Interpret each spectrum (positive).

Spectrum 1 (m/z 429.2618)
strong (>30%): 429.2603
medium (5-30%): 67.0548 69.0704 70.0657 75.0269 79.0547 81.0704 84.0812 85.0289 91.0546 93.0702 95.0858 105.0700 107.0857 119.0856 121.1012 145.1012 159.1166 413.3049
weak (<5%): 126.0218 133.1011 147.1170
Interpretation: Small ions: 159.1166 C12H15+, 147.1170 C11H15+, 145.1012 C11H13+, 133.1011 C10H13+, 121.1012 C9H13+, 119.0856 C9H11+, 107.0857 C8H11+, 105.0700 C8H9+, 95.0858 C7H11+, 93.0702 C7H9+, 91.0546 C7H7+, 85.0289 C4H5O2+, 84.0812 C5H10N+, 81.0704 C6H9+, 79.0547 C6H7+, 70.0657 C4H8N+, 69.0704 C5H9+, 67.0548 C5H7+. Ranked ion formulas (unconfirmed): C22H41N2O2S2+ (score 0.08, explains 96%). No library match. Retention 159 s.

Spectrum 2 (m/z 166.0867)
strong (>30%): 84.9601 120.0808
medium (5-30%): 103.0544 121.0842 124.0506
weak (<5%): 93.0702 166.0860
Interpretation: Tentatively Phenylalanine, NC(Cc1ccccc1)C(=O)O (C9H11NO2, [M+H]+). Retention 157 s.
Peak assignments: 166.0860 C9H12NO2+ precursor; 120.0808 C8H10N+ (CH2O2 lost); 103.0544 C8H7+ (CH5NO2 lost)
Candidates for C9H11NO2 [M+H]+, with the chance of each: Phenylalanine, NC(Cc1ccccc1)C(=O)O 0.56; something else 0.44

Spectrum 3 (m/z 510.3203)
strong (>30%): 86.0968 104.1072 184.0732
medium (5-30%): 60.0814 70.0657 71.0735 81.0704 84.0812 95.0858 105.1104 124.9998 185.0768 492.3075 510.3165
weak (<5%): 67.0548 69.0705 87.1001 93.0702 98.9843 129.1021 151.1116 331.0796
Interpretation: A weak lead: LPC 16:1;O, C24H48NO8P, [M+H]+. Retention 160 s.
Peak assignments: 510.3165 C24H49NO8P+ precursor; 492.3075 C24H47NO7P+ (H2O lost); 184.0732 C5H15NO4P+; 151.1116 C10H15O+; 124.9998 C2H6O4P+; 104.1072 C5H14NO+; 98.9843 H4O4P+; 95.0858 C7H11+; 86.0968 C5H12N+; 84.0812 C5H10N+; 81.0704 C6H9+; 70.0657 C4H8N+; 67.0548 C5H7+; 60.0814 C3H10N+

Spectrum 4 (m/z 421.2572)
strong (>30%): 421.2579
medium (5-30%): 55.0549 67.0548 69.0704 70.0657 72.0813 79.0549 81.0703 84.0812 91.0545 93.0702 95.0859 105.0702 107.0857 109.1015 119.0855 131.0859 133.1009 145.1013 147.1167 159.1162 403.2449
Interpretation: Small ions: 147.1167 C11H15+, 145.1013 C11H13+, 133.1009 C10H13+, 131.0859 C10H11+, 119.0855 C9H11+, 109.1015 C8H13+, 107.0857 C8H11+, 105.0702 C8H9+, 95.0859 C7H11+, 93.0702 C7H9+, 91.0545 C7H7+, 84.0812 C5H10N+, 81.0703 C6H9+, 79.0549 C6H7+, 72.0813 C4H10N+, 70.0657 C4H8N+, 69.0704 C5H9+, 67.0548 C5H7+, 55.0549 C4H7+. Formula: undetermined. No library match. Retention 156 s.

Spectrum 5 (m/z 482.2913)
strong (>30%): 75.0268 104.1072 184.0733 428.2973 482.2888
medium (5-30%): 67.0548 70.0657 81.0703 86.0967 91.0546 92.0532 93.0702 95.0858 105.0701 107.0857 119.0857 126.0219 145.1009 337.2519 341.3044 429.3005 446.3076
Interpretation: Small ions: 145.1009 C11H13+, 119.0857 C9H11+, 107.0857 C8H11+, 105.0701 C8H9+, 104.1072 C5H14NO+, 95.0858 C7H11+, 93.0702 C7H9+, 91.0546 C7H7+, 86.0967 C5H12N+, 81.0703 C6H9+, 70.0657 C4H8N+, 67.0548 C5H7+. Ranked ion formulas (unconfirmed): C26H44NO5S+ (score 0.27, explains 95%). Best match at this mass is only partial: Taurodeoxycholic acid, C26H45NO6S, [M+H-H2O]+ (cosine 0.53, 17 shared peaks). Retention 159 s.

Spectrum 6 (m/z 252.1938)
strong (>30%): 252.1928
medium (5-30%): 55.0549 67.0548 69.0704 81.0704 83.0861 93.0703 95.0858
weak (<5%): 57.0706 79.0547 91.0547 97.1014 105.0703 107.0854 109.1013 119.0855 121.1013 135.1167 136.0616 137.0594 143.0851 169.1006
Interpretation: C13H27NNaO2+; most likely C13H27NO2 as [M+Na]+. No structure assigned. Another ion of the same compound would help confirm this. Retention 158 s.
Peak assignments: 252.1928 C13H27NNaO2+ precursor; 135.1167 C10H15+ (C3H12NNaO2 lost); 121.1013 C9H13+ (C4H14NNaO2 lost); 119.0855 C9H11+ (C4H16NNaO2 lost); 109.1013 C8H13+ (C5H14NNaO2 lost); 107.0854 C8H11+ (C5H16NNaO2 lost); 105.0703 C8H9+ (C5H18NNaO2 lost); 97.1014 C7H13+ (C6H14NNaO2 lost); 95.0858 C7H11+ (C6H16NNaO2 lost); 93.0703 C7H9+ (C6H18NNaO2 lost); 91.0547 C7H7+ (C6H20NNaO2 lost); 83.0861 C6H11+ (C7H16NNaO2 lost); 81.0704 C6H9+ (C7H18NNaO2 lost); 79.0547 C6H7+ (C7H20NNaO2 lost); 69.0704 C5H9+ (C8H18NNaO2 lost); 67.0548 C5H7+ (C8H20NNaO2 lost); 57.0706 C4H9+ (C9H18NNaO2 lost); 55.0549 C4H7+ (C9H20NNaO2 lost)

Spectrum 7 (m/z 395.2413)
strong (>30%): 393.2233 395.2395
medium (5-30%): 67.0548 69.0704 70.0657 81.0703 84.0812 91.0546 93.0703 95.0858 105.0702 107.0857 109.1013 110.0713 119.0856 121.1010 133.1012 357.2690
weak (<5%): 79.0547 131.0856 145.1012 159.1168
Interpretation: Small ions: 159.1168 C12H15+, 145.1012 C11H13+, 133.1012 C10H13+, 131.0856 C10H11+, 121.1010 C9H13+, 119.0856 C9H11+, 110.0713 C5H8N3+, 109.1013 C8H13+, 107.0857 C8H11+, 105.0702 C8H9+, 95.0858 C7H11+, 93.0703 C7H9+, 91.0546 C7H7+, 84.0812 C5H10N+, 81.0703 C6H9+, 79.0547 C6H7+, 70.0657 C4H8N+, 69.0704 C5H9+, 67.0548 C5H7+. Ranked ion formulas (unconfirmed): C18H31N6O4+ (score 0.37, explains 95%). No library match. Retention 159 s.

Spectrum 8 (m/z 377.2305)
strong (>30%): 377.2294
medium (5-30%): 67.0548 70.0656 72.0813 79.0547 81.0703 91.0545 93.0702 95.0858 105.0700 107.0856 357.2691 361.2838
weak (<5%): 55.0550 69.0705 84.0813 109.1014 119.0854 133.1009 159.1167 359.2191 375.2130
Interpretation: Small ions: 159.1167 C12H15+, 133.1009 C10H13+, 119.0854 C9H11+, 109.1014 C8H13+, 107.0856 C8H11+, 105.0700 C8H9+, 95.0858 C7H11+, 93.0702 C7H9+, 91.0545 C7H7+, 84.0813 C5H10N+, 81.0703 C6H9+, 79.0547 C6H7+, 72.0813 C4H10N+, 70.0656 C4H8N+, 69.0705 C5H9+, 67.0548 C5H7+, 55.0550 C4H7+. Formula: undetermined. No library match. Retention 159 s.

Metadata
Organism or sample type: Mus musculus
Mass spectrometer: Q Exactive Plus
Time: 10 days of treatment
Health: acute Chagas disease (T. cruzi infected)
Treatment: vehicle
Material: large intestine tissue
Intestine segment position: B
Project: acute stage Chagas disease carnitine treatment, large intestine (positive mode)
